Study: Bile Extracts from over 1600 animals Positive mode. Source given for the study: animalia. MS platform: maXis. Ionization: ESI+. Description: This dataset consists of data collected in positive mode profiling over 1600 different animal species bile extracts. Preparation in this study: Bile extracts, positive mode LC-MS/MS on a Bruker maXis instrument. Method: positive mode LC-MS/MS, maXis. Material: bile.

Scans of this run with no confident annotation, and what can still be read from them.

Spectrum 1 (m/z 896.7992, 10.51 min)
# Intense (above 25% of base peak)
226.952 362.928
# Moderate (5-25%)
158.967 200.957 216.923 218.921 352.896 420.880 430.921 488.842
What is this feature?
Reads as salt cluster ion (C12H12O24ClNa14+). Confidence 0.59.

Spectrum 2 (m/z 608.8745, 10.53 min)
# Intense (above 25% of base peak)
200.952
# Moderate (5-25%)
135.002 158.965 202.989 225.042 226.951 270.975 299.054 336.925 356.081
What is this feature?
Reads as inorganic or metal-containing ion. Confidence 0.80.

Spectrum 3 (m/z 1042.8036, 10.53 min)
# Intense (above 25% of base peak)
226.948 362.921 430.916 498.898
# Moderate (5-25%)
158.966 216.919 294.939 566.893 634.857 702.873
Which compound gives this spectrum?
Reads as salt cluster ion (C15H11O26F6Na14+). Confidence 0.94.

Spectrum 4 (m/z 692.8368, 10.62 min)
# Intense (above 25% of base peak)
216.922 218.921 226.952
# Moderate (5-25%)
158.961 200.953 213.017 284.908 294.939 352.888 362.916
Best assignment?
Reads as inorganic or metal-containing ion. Confidence 0.80.

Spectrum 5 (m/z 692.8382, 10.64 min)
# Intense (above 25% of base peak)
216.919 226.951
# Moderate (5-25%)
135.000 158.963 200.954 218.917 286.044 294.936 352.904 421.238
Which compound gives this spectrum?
Reads as inorganic or metal-containing ion. Confidence 0.80.

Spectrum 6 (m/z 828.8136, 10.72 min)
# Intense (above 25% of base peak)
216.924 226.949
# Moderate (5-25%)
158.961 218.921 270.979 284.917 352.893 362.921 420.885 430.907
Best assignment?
Reads as salt cluster ion (C11H11O22ClNa13+). Confidence 0.58.

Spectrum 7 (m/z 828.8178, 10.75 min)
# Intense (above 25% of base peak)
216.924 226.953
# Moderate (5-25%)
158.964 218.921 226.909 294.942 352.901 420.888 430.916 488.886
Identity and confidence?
Reads as salt cluster ion (C11H11O22ClNa13+). Confidence 0.58.

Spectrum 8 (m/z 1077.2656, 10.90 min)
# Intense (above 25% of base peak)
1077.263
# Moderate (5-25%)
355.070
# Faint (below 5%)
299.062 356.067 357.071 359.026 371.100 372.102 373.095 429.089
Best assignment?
Reads as siloxane background ion. Confidence 0.95.

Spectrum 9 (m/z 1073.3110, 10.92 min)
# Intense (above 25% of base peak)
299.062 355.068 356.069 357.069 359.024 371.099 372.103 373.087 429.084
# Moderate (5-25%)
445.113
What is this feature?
Reads as siloxane background ion. Confidence 0.95.

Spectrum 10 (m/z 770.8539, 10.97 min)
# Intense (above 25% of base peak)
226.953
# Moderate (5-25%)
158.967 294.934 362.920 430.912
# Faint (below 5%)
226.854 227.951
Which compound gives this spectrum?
Reads as salt cluster ion (C11H7O18F6Na10+). This scan alone may not settle the call. Confidence 0.88.

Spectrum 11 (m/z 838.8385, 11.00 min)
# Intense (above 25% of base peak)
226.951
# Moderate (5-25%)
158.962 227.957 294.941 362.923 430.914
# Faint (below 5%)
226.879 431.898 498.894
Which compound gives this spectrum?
Reads as salt cluster ion (C12H8O20F6Na11+). Confidence 0.89.

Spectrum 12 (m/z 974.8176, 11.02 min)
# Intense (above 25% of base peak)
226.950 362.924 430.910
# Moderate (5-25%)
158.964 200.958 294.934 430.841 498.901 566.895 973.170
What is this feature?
Reads as salt cluster ion (C14H14O28Na15+). Confidence 0.65.

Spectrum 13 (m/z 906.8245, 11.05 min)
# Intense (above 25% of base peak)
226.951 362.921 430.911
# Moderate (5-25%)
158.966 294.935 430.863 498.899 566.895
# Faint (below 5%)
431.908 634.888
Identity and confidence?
Reads as salt cluster ion (C13H13O26Na14+). Confidence 0.90.

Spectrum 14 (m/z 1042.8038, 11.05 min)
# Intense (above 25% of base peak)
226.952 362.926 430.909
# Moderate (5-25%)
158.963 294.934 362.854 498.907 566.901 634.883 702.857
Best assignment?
Reads as salt cluster ion (C15H11O26F6Na14+). Confidence 0.94.

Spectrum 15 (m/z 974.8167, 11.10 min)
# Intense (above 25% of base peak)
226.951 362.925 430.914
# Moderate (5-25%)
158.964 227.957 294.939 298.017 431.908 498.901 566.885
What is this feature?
Reads as salt cluster ion (C14H14O28Na15+). Confidence 0.65.

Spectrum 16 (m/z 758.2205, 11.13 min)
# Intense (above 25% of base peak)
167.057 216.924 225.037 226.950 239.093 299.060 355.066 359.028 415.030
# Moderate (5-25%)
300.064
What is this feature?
Reads as siloxane background ion. This scan alone may not settle the call. Confidence 0.93.

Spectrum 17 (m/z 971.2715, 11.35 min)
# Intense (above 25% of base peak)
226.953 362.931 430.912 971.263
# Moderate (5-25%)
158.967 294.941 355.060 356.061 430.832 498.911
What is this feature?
Reads as siloxane background ion. This scan alone may not settle the call. Confidence 0.88.

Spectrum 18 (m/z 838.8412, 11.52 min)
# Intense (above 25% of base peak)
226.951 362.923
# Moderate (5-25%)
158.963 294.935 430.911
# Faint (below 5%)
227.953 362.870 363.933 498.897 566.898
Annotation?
Reads as salt cluster ion (C12H8O20F6Na11+). Confidence 0.89.

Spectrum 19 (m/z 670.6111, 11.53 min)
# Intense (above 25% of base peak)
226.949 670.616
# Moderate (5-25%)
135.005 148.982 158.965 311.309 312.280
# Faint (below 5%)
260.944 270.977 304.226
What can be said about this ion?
Reads as inorganic or metal-containing ion. Confidence 0.65.

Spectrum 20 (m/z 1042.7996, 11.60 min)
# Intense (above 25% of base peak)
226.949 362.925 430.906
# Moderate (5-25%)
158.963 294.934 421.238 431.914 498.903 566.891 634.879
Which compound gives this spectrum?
Reads as salt cluster ion (C15H13O28F3Na15+). Confidence 0.95.

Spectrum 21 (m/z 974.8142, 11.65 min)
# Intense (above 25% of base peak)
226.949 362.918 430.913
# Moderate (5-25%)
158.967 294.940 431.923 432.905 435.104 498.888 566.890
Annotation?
Ion formula probably C63H108NO6+. This scan alone may not settle the call. Much of the strong signal is not assigned to this ion.

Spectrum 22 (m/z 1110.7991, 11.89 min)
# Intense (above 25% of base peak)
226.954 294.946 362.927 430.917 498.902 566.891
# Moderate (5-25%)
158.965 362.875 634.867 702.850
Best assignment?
Reads as salt cluster ion (C16H12O28F6Na15+). Confidence 0.90.

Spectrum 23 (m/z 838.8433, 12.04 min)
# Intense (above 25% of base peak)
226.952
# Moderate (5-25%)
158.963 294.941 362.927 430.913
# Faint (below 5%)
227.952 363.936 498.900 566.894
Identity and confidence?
Reads as salt cluster ion (C12H8O20F6Na11+). Confidence 0.89.

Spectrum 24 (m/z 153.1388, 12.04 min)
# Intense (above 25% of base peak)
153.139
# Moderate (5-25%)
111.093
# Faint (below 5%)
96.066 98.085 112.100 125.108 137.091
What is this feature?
The ion is C9H17N2+. This scan alone may not settle the call.

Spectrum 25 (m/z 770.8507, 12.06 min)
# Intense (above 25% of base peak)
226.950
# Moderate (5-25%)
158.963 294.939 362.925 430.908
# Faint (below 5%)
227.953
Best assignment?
Reads as salt cluster ion (C11H7O18F6Na10+). Confidence 0.90.

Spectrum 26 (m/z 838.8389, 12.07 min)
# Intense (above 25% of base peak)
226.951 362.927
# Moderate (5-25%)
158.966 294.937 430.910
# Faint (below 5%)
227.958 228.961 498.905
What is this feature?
Reads as salt cluster ion (C12H8O20F6Na11+). Confidence 0.89.

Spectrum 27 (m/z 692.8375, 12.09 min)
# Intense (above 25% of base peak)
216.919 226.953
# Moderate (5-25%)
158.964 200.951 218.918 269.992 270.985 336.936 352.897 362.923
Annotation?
Reads as inorganic or metal-containing ion. Confidence 0.80.

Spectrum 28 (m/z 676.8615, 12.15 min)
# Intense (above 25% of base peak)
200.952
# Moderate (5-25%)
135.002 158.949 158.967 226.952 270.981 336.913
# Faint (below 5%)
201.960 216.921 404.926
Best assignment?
Reads as inorganic or metal-containing ion. Confidence 0.80.

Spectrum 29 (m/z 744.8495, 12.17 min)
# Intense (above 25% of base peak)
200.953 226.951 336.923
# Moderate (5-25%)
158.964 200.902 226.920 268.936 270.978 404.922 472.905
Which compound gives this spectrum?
Reads as salt cluster ion (C8H13O22PNa11+). Confidence 0.62.

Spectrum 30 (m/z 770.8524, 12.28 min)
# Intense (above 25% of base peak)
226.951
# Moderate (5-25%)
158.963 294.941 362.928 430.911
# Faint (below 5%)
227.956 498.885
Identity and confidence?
Reads as salt cluster ion (C11H7O18F6Na10+). This scan alone may not settle the call. Confidence 0.88.
